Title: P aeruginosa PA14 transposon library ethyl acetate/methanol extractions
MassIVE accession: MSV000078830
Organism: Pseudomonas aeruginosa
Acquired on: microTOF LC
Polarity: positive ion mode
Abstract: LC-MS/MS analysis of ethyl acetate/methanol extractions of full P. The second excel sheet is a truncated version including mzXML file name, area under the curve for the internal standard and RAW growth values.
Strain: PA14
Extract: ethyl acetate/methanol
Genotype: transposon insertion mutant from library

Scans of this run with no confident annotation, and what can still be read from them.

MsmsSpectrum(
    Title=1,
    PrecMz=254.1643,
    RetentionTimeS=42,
    peakList=[(195.1138, 100, "C10H15N2O2+ (CH5N3 lost)"), (98.0611, 35, "C5H8NO+ (C6H12N4O lost)"), (167.1147, 32), (196.1149, 19), (194.1349, 17), (122.0899, 12), (140.1079, 11, "C8H14NO+ (C3H6N4O lost)"), (79.0514, 8), (125.0766, 8), (138.1007, 8, "C7H12N3+ (C4H8N2O2 lost)"), (116.0764, 7), (153.0695, 7), (220.1348, 7)]
)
C11H20N5O2+; most likely C11H19N5O2 as [M+H]+. No structure assigned. Class: Carboxylic acids and derivatives. This scan alone may not settle the call.
Candidates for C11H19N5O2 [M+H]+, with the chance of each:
- 0.39 Verpacamide A, NC(N)=NCCCC1NC(=O)C2CCCN2C1=O
- 0.61 something else

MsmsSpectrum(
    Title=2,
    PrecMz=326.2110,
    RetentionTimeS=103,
    peakList=[(213.1245, 100, "C10H17N2O3+ (C6H11NO lost)"), (110.0717, 12, "C5H8N3+"), (86.0981, 12, "C5H12N+"), (116.0719, 11, "C5H10NO2+"), (171.0931, 7, "C11H11N2+ (C5H17NO4 lost)"), (183.1487, 7, "C10H19N2O+ (C6H9NO3 lost)"), (185.0221, 7), (167.1558, 7, "C10H19N2+ (C6H9NO4 lost)"), (197.0012, 7), (120.0443, 6, "C7H6NO+"), (194.1222, 6), (87.1064, 6), (124.0721, 6), (84.0465, 6), (190.0322, 6), (144.0888, 5), (214.1327, 5, "C13H16N3+ (C3H12O4 lost)"), (215.1254, 5)]
)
Ion formula probably C16H28N3O4+. This scan alone may not settle the call.
Candidates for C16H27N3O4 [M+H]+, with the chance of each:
- 0.22 Ile-Pro-Pro, CCC(C)C(N)C(=O)N1CCCC1C(=O)N1CCCC1C(=O)O
- 0.21 Leu-Pro-Pro, CC(C)CC(N)C(=O)N1CCCC1C(=O)N1CCCC1C(=O)O
- 0.03 Pro-Ile-Pro, CCC(C)C(NC(=O)C1CCCN1)C(=O)N1CCCC1C(=O)O
- 0.54 something else

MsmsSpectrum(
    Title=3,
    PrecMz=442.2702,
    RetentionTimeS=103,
    peakList=[(230.1152, 100), (244.1308, 20, "C10H18N3O4+ (C10H18N2O2 lost)"), (185.1654, 18, "C10H21N2O+"), (213.0821, 15, "C4H13N4O6+"), (231.1208, 14), (70.0667, 14, "C4H8N+"), (215.1423, 14, "C15H19O+"), (211.1359, 12), (167.0734, 10), (147.0722, 10), (173.1274, 8, "C8H17N2O2+"), (233.0712, 8, "C15H9N2O+"), (195.0825, 8, "C14H11O+"), (72.0777, 8), (140.0648, 7), (240.1456, 7), (168.0800, 7, "C12H10N+"), (197.1354, 7)]
)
C20H36N5O6+; most likely C20H35N5O6 as [M+H]+. No structure assigned. This scan alone may not settle the call.

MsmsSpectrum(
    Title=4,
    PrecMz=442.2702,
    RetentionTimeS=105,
    peakList=[(230.1142, 100, "C9H16N3O4+"), (213.0904, 30, "C14H13O2+"), (86.0972, 18, "C5H12N+"), (244.1296, 18, "C10H18N3O4+ (C10H18N2O2 lost)"), (185.1660, 14, "C10H21N2O+"), (231.1140, 12), (70.0703, 7), (147.0769, 5, "C5H11N2O3+"), (87.1005, 4)]
)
C20H36N5O6+; most likely C20H35N5O6 as [M+H]+. No structure assigned.
Candidates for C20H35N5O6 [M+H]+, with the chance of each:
- 0.06 CCC(C)C(N)C(=O)NC(C(=O)N1CCCC1C(=O)NC(CC(N)=O)C(=O)O)C(C)C (in silico)
- 0.04 CC(C)CC(N)C(=O)NC(C(=O)N1CCCC1C(=O)NC(CC(N)=O)C(=O)O)C(C)C (in silico)
- 0.90 something else

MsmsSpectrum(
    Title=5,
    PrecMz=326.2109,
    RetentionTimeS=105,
    peakList=[(213.1240, 100, "C10H17N2O3+ (C6H11NO lost)"), (116.0692, 22, "C5H10NO2+"), (86.0965, 16, "C5H12N+"), (214.1268, 12), (70.0665, 11, "C4H8N+"), (229.1458, 7), (211.1400, 7), (181.0898, 6), (234.1095, 6), (183.1456, 6), (135.0317, 6), (68.0503, 5, "C4H6N+"), (262.0997, 5), (306.1941, 5), (167.1522, 5), (172.0449, 5), (185.0916, 5, "C8H13N2O3+ (C8H15NO lost)"), (136.0557, 4)]
)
C16H28N3O4+; most likely C16H27N3O4 as [M+H]+. No structure assigned. This scan alone may not settle the call.
Candidates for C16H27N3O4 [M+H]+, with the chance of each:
- 0.30 Ile-Pro-Pro, CCC(C)C(N)C(=O)N1CCCC1C(=O)N1CCCC1C(=O)O
- 0.29 Leu-Pro-Pro, CC(C)CC(N)C(=O)N1CCCC1C(=O)N1CCCC1C(=O)O
- 0.41 something else

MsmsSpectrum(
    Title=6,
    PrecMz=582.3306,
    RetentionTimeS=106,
    peakList=[(129.1037, 100, "C6H13N2O+"), (215.1422, 100, "C15H19O+"), (240.1317, 39), (582.3257, 31, "C26H44N7O8+ precursor"), (465.2528, 17), (351.1553, 15, "C17H23N2O6+"), (216.1383, 15, "C14H18NO+"), (343.2319, 15), (406.1599, 14, "C19H24N3O7+ (C7H20N4O lost)"), (466.2541, 12), (226.1614, 11), (211.0752, 10, "C14H11O2+"), (483.2600, 10, "C21H35N6O7+ (C5H9NO lost)"), (305.1577, 9), (344.2251, 9), (207.1120, 9, "C11H15N2O2+"), (474.3200, 9), (373.1555, 9)]
)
C26H44N7O8+; most likely C26H43N7O8 as [M+H]+. No structure assigned. Class: Polypeptides. This scan alone may not settle the call.
Candidates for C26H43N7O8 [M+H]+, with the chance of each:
- 0.14 CC(C)C(NC(=O)C1CCCN1C(=O)C(CCCCN)NC(=O)C(CCC(N)=O)NC(=O)C1CCC(=O)N1)C(=O)O (in silico)
- 0.86 something else

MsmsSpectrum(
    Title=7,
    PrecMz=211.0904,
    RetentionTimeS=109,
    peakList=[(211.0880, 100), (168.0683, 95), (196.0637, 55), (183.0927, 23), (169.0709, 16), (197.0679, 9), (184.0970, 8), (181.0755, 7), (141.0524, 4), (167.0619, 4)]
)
Ion formula probably C10H15N2OS+. This ion alone may not settle the call. Some main peaks are unassigned, so the spectrum may be mixed.

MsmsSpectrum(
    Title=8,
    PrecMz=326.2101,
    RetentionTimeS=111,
    peakList=[(213.1231, 100, "C10H17N2O3+ (C6H11NO lost)"), (215.1408, 18), (183.1535, 14), (197.1271, 10, "C10H17N2O2+ (C6H11NO2 lost)"), (277.1282, 9), (166.0456, 8), (178.1260, 8), (204.0327, 8), (70.0647, 8, "C4H8N+"), (155.1506, 8), (158.0860, 8), (144.0739, 7), (146.0237, 7), (214.1253, 7), (276.1846, 6), (98.0630, 6), (139.0462, 6), (222.0969, 6)]
)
Ion formula probably C16H28N3O4+.
Candidates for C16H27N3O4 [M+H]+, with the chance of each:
- 0.37 Ile-Pro-Pro, CCC(C)C(N)C(=O)N1CCCC1C(=O)N1CCCC1C(=O)O
- 0.14 Leu-Pro-Pro, CC(C)CC(N)C(=O)N1CCCC1C(=O)N1CCCC1C(=O)O
- 0.49 something else
